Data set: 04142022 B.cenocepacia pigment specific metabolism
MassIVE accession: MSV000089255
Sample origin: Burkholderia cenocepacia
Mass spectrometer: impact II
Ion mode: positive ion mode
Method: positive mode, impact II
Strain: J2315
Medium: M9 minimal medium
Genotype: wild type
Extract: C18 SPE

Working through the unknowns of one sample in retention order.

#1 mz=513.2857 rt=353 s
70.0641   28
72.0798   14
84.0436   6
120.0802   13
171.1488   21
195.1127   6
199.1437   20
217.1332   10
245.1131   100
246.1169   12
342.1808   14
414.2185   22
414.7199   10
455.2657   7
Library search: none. No formula scored well. Low-mass fragments fit 171.1488 C9H19N2O+, 120.0802 C8H10N+, 84.0436 C4H6NO+, 72.0798 C4H10N+.

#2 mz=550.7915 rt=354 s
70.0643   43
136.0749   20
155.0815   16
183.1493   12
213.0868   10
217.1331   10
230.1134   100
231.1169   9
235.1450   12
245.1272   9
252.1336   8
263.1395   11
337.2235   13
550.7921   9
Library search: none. No formula scored well. Low-mass fragments fit 136.0749 C8H10NO+, 70.0643 C4H8N+. Commonly read as 136.0749 (tyrosine immonium), 70.0643 (proline immonium), though other structures fit.

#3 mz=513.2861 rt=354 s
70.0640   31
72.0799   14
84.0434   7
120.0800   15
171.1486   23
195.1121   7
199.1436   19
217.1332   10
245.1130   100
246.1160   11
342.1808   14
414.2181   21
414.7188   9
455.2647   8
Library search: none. No formula scored well. Low-mass fragments fit 171.1486 C9H19N2O+, 120.0800 C8H10N+, 84.0434 C4H6NO+, 72.0799 C4H10N+.

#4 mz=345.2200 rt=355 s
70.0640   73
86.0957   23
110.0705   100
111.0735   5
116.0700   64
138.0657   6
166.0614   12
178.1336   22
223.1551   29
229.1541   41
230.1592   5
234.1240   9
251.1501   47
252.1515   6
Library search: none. No formula scored well. Low-mass fragments fit 138.0657 C6H8N3O+, 116.0700 C5H10NO2+, 110.0705 C5H8N3+, 86.0957 C5H12N+. Commonly read as 110.0705 (histidine immonium), 86.0957 (leucine or isoleucine immonium), though other structures fit.

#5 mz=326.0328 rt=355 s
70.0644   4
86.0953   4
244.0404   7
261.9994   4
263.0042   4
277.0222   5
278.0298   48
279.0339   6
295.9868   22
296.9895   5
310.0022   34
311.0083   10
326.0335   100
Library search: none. No formula scored well. Neutral losses: CH4S to 278.0298. Low-mass fragments fit 70.0644 C4H8N+.

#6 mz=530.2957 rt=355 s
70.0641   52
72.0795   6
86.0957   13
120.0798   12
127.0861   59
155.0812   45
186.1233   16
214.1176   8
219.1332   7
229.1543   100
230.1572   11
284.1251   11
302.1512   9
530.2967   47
[M+H]+ of C27H39N5O6; a weak lead is CCC(C)C(NC(=O)C1CCCN1C(=O)C(Cc1ccccc1)NC(=O)C1CCCN1C(=O)CN)C(=O)O or something close to it. Likely class: Polypeptides.
Chance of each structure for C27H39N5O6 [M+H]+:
- 41% CCC(C)C(NC(=O)C1CCCN1C(=O)C(Cc1ccccc1)NC(=O)C1CCCN1C(=O)CN)C(=O)O
- 18% CC(C)CC(NC(=O)C1CCCN1C(=O)C(Cc1ccccc1)NC(=O)C1CCCN1C(=O)CN)C(=O)O
- 41% not listed
Peak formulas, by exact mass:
- 70.0641 C4H8N+
- 86.0957 C5H12N+
- 120.0798 C8H10N+
- 127.0861 C6H11N2O+
- 155.0812 C7H11N2O2+
- 186.1233 C8H16N3O2+
- 214.1176 C9H16N3O3+
- 219.1332 C9H19N2O4+
- 229.1543 C11H21N2O3+
- 530.2967 C27H40N5O6+ (precursor)

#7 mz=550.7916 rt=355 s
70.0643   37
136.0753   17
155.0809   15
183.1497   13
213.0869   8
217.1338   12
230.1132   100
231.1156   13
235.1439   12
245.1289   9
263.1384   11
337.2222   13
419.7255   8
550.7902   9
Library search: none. No formula scored well. Low-mass fragments fit 155.0809 C7H11N2O2+, 136.0753 C8H10NO+, 70.0643 C4H8N+. Commonly read as 136.0753 (tyrosine immonium), 70.0643 (proline immonium), though other structures fit.

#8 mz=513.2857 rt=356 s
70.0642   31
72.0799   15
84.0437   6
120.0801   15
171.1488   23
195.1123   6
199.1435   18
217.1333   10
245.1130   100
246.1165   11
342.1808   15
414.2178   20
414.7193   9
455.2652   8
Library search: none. No formula scored well. Low-mass fragments fit 171.1488 C9H19N2O+, 120.0801 C8H10N+, 84.0437 C4H6NO+, 72.0799 C4H10N+, 70.0642 C4H8N+. Commonly read as 70.0642 (proline immonium), though other structures fit.

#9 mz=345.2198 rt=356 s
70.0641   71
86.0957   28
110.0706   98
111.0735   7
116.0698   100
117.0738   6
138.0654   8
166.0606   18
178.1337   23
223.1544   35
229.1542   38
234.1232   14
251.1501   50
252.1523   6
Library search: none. No formula scored well. Low-mass fragments fit 138.0654 C6H8N3O+, 116.0698 C5H10NO2+, 110.0706 C5H8N3+, 86.0957 C5H12N+. Commonly read as 110.0706 (histidine immonium), 86.0957 (leucine or isoleucine immonium), though other structures fit.

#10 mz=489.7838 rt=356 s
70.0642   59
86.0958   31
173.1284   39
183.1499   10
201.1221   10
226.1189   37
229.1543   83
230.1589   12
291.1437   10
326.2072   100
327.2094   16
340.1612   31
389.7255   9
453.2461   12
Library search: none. No formula scored well. Low-mass fragments fit 86.0958 C5H12N+. Commonly read as 86.0958 (leucine or isoleucine immonium), though other structures fit.

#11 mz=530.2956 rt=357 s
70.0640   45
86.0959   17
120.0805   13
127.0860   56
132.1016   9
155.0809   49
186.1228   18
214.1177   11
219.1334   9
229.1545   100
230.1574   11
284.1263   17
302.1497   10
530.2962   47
[M+H]+ of C27H39N5O6; a weak lead is CCC(C)C(NC(=O)C1CCCN1C(=O)C(Cc1ccccc1)NC(=O)C1CCCN1C(=O)CN)C(=O)O or something close to it. Likely class: Polypeptides.
Chance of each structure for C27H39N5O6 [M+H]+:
- 41% CCC(C)C(NC(=O)C1CCCN1C(=O)C(Cc1ccccc1)NC(=O)C1CCCN1C(=O)CN)C(=O)O
- 18% CC(C)CC(NC(=O)C1CCCN1C(=O)C(Cc1ccccc1)NC(=O)C1CCCN1C(=O)CN)C(=O)O
- 41% not listed
Peak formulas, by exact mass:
- 70.0640 C4H8N+
- 86.0959 C5H12N+
- 120.0805 C8H10N+
- 127.0860 C6H11N2O+
- 132.1016 C6H14NO2+
- 155.0809 C7H11N2O2+
- 186.1228 C8H16N3O2+
- 214.1177 C9H16N3O3+
- 219.1334 C9H19N2O4+
- 229.1545 C11H21N2O3+
- 284.1263 C17H18NO3+
- 302.1497 C16H20N3O3+
- 530.2962 C27H40N5O6+ (precursor)

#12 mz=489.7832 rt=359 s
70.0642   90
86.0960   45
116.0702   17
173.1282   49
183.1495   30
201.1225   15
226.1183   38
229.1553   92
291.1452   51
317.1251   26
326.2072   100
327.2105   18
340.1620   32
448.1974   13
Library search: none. No formula scored well. Low-mass fragments fit 173.1282 C8H17N2O2+, 116.0702 C5H10NO2+, 86.0960 C5H12N+, 70.0642 C4H8N+. Commonly read as 86.0960 (leucine or isoleucine immonium), 70.0642 (proline immonium), though other structures fit.

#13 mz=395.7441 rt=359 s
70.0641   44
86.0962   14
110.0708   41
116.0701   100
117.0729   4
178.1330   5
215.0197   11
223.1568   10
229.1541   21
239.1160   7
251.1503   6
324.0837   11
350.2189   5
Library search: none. No formula scored well. Low-mass fragments fit 116.0701 C5H10NO2+, 110.0708 C5H8N3+, 86.0962 C5H12N+. Commonly read as 110.0708 (histidine immonium), though other structures fit.

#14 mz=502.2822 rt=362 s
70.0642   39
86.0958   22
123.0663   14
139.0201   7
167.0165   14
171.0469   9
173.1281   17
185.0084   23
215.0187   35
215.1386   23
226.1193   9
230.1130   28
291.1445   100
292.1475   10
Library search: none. No formula scored well. Low-mass fragments fit 173.1281 C8H17N2O2+, 123.0663 C5H7N4+, 86.0958 C5H12N+, 70.0642 C4H8N+. Commonly read as 86.0958 (leucine or isoleucine immonium), 70.0642 (proline immonium), though other structures fit.

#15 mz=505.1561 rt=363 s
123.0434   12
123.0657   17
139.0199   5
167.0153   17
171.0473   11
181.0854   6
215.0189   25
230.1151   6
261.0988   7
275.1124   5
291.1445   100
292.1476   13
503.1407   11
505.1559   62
Ion formula probably C23H29N4O5S2+.
Peak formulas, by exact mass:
- 123.0434 C7H7O2+
- 139.0199 C7H7OS+
- 167.0153 C8H7O2S+
- 171.0473 C8H11O2S+
- 181.0854 C10H13O3+
- 505.1559 C23H29N4O5S2+ (precursor)
